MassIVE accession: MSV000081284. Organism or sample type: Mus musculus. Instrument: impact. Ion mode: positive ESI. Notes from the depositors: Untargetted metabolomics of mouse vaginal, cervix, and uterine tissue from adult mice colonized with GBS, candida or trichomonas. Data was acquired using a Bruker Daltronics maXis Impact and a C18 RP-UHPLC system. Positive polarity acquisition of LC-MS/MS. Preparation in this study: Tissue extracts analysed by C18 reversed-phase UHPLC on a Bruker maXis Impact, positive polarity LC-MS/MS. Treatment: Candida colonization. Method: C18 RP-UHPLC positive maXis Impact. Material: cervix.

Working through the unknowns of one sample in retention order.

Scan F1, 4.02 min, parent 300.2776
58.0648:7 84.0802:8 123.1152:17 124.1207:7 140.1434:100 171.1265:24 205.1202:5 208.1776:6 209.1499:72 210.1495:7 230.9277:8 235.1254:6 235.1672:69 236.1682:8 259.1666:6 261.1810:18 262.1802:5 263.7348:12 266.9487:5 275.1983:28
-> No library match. Formula: undetermined. Low-mass fragments fit 84.0802 C5H10N+, 58.0648 C3H8N+.

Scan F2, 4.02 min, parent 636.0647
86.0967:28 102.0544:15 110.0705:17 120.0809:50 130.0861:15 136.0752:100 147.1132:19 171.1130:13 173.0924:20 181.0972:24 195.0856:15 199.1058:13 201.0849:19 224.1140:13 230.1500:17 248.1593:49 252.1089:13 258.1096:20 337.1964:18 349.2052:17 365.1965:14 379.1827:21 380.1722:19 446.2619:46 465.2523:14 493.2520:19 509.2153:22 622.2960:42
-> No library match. Formula: undetermined. Low-mass fragments fit 120.0809 C8H10N+, 110.0705 C5H8N3+, 102.0544 C4H8NO2+, 86.0967 C5H12N+. Possible markers: 120.0809 (phenylalanine immonium), 110.0705 (histidine immonium), 86.0967 (leucine or isoleucine immonium).

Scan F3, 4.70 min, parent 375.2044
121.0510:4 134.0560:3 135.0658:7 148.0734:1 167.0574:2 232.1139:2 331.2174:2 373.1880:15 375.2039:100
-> Tentative composition C24H27N2O2+. This scan alone may not settle the call.

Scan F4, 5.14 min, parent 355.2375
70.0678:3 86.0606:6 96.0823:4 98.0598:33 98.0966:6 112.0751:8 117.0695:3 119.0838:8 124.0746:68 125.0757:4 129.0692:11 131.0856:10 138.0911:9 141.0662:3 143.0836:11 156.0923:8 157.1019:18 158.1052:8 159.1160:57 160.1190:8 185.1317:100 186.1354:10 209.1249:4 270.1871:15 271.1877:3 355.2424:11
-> Tentative composition C22H31N2O2+. (p = 0.77).
Assigned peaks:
  185.1317 C14H17+
  159.1160 C12H15+
  138.0911 C8H12NO+
  131.0856 C10H11+
  129.0692 C10H9+
  124.0746 C7H10NO+
  112.0751 C6H10NO+
  98.0966 C6H12N+
  98.0598 C5H8NO+
  86.0606 C4H8NO+

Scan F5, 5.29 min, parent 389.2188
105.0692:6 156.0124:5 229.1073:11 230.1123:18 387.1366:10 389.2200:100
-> Tentative composition C23H30N2NaO2+. This scan alone may not settle the call.

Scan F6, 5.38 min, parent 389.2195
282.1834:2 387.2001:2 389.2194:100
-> Tentative composition C23H30N2NaO2+. This scan alone may not settle the call.

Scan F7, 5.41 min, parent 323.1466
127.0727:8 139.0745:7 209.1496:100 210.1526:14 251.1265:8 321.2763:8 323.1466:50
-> Tentative composition C15H24NaO6+. This scan alone may not settle the call. (p = 0.87).
Assigned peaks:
  323.1466 C15H24NaO6+ precursor
  251.1265 C14H19O4+ (CH5NaO2 lost)
  209.1496 C11H22NaO2+
  139.0745 C8H11O2+
  127.0727 C5H12NaO2+

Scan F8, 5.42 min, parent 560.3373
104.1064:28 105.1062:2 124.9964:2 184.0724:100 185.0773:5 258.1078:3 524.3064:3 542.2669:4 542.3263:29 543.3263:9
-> Probably LPC 20:4;O, C28H50NO8P, as [M+H]+. This scan alone may not settle the call. (p = 0.76).
Assigned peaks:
  184.0724 C5H15NO4P+
  104.1064 C5H14NO+

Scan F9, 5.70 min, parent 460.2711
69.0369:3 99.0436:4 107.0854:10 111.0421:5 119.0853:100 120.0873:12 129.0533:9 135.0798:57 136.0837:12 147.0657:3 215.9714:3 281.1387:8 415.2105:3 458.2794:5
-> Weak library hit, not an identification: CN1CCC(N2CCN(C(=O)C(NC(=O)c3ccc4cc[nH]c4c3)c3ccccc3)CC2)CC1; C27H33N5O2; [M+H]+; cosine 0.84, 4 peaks. Formula: undetermined. Low-mass fragments fit 119.0853 C9H11+, 107.0854 C8H11+.

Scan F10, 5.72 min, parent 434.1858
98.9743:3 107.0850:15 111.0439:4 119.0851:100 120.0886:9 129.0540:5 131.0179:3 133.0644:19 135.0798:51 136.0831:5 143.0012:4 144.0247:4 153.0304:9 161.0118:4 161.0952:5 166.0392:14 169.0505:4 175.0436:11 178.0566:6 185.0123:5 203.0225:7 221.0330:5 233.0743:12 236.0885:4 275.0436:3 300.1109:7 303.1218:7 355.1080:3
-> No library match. Formula: undetermined. Low-mass fragments fit 119.0851 C9H11+, 107.0850 C8H11+.

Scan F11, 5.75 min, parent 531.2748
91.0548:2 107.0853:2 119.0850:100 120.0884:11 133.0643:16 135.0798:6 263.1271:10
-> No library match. Candidate ion formulas, none certain: C25H43N2O8S+, score 0.08. Low-mass fragments fit 119.0850 C9H11+.

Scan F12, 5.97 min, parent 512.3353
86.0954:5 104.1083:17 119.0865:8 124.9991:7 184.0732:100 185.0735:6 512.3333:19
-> Tentatively the lipid LPC 16:0;O (C24H50NO8P, [M+H]+). (p = 0.96).
Assigned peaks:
  512.3333 C24H51NO8P+ precursor
  184.0732 C5H15NO4P+
  124.9991 C2H6O4P+
  86.0954 C5H12N+

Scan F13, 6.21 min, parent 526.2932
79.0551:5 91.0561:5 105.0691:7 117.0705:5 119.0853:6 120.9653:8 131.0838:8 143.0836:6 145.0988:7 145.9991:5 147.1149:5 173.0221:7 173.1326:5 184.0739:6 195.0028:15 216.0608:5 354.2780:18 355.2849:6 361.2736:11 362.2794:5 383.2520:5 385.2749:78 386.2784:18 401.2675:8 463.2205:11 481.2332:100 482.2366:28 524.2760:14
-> Tentative composition C27H45NO7P+. (p = 0.84).
Assigned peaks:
  481.2332 C25H38O7P+ (C2H7N lost)
  463.2205 C25H36O6P+ (C2H9NO lost)
  385.2749 C25H37O3+
  361.2736 C23H37O3+
  355.2849 C21H39O4+
  173.1326 C13H17+
  145.9991 C4H5NO3P+
  119.0853 C9H11+
  117.0705 C9H9+
  105.0691 C8H9+

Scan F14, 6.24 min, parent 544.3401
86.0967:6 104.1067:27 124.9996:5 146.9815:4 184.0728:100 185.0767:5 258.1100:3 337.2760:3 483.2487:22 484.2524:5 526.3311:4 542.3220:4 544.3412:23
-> Probably LPC 20:4, C28H50NO7P, as [M+H]+. (p = 0.73).
Assigned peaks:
  544.3412 C28H51NO7P+ precursor
  526.3311 C28H49NO6P+ (H2O lost)
  184.0728 C5H15NO4P+
  124.9996 C2H6O4P+
  104.1067 C5H14NO+
  86.0967 C5H12N+

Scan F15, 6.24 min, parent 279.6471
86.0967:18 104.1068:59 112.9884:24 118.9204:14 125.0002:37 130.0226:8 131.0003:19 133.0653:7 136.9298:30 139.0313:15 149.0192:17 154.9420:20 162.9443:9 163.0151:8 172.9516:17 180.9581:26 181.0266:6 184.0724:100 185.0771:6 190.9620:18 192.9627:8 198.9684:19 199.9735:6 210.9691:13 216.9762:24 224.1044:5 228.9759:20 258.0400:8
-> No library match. Formula: undetermined.

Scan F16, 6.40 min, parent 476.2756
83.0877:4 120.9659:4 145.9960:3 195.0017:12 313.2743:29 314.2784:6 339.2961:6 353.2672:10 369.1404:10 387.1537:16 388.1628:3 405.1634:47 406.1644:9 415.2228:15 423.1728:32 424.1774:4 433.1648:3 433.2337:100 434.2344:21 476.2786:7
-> Probably LPE 16:0, C21H44NO7P, as [M+Na]+. (p = 0.90).
Assigned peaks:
  476.2786 C21H44NNaO7P+ precursor
  433.2337 C19H39NaO7P+ (C2H5N lost)
  415.2228 C19H37NaO6P+ (C2H7NO lost)
  313.2743 C19H37O3+
  195.0017 C3H9NaO6P+

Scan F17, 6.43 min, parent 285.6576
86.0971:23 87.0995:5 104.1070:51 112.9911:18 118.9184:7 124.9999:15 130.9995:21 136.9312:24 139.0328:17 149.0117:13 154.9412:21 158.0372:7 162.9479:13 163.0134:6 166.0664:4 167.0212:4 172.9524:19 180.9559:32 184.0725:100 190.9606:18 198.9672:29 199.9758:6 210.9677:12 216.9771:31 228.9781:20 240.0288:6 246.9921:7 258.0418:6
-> Reads as inorganic or metal-containing ion. This scan alone may not settle the call. (p = 0.67)

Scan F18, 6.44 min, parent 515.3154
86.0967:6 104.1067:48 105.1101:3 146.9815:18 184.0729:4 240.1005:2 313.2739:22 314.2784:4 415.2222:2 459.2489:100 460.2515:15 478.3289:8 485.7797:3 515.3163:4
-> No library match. Formula: undetermined. Neutral losses: C4H8 to 459.2489. Low-mass fragments fit 104.1067 C5H14NO+, 86.0967 C5H12N+. Possible markers: 104.1067 (choline).

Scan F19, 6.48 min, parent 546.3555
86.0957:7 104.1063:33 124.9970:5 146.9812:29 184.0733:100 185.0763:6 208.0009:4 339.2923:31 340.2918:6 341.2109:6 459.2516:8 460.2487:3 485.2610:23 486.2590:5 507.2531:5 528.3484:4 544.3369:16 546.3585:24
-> Likely formula C28H52NO7P ([M+H]+, ion C28H53NO7P+). Class: Glycerophospholipids. (p = 0.95).
Assigned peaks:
  546.3585 C28H53NO7P+ precursor
  459.2516 C23H40O7P+ (C5H13N lost)
  184.0733 C5H15NO4P+
  104.1063 C5H14NO+
  86.0957 C5H12N+
